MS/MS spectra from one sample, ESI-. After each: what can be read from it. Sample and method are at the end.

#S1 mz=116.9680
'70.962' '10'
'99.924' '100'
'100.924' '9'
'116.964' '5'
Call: Likely inorganic or metal-containing ion. A better scan would help confirm this. (p = 0.78) The spectrum may be mixed. Retention 2318 s. Energy setting: 21.5.

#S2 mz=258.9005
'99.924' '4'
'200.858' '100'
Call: Likely inorganic or metal-containing ion. A better scan would help confirm this. (p = 0.78). Retention 2319 s. Energy setting: 21.5.

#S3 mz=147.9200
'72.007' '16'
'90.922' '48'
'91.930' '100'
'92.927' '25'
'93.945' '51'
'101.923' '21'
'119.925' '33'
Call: Likely inorganic or metal-containing ion. (p = 0.80). Retention 2319 s. Energy setting: 21.5.

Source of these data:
Sample origin: Solanum lycopersicum
Mass spectrometer: Thermo Q Exactive Plus Orbitrap
Study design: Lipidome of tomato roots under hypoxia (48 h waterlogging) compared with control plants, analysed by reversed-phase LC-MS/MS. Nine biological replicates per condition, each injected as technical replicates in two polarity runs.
Treatment: control (no waterlogging)
Material: roots
Strain: Moneymaker
Method: C30 reversed phase, negative mode
Extract: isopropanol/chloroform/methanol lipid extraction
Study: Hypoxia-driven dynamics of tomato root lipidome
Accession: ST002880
